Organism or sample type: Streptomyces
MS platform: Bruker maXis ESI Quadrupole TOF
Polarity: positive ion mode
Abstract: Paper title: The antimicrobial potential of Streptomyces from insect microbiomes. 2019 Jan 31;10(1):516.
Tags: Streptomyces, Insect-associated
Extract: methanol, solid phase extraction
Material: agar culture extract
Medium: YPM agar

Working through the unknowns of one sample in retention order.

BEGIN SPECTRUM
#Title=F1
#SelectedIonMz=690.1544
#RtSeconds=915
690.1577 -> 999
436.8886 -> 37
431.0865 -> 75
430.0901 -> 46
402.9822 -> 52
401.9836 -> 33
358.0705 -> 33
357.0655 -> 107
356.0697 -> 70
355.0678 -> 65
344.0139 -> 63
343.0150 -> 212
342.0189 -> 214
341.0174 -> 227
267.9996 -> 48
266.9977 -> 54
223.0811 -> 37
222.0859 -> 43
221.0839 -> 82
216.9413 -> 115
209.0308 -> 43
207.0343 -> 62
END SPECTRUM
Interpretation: Ion formula probably C28H33O20+. The selected precursor is its M+1 isotope peak.

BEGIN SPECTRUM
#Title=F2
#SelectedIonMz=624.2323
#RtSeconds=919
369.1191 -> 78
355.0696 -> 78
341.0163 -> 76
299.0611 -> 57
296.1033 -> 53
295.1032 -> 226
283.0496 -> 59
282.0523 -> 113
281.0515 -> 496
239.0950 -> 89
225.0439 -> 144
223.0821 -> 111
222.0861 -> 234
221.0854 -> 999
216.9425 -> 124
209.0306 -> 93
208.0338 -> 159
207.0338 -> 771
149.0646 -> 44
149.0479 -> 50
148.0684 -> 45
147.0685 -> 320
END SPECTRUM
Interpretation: Reads as siloxane background ion.

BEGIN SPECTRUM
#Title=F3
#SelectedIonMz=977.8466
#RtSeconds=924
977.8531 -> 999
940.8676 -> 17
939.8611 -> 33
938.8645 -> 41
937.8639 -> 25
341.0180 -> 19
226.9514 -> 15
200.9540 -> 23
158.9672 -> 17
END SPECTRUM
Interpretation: Reads as siloxane background ion. A better scan would help confirm this.

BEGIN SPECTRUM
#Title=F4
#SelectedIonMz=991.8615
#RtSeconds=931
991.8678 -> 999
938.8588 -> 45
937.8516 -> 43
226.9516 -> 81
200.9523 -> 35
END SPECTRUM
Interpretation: Reads as siloxane background ion. A better scan would help confirm this.
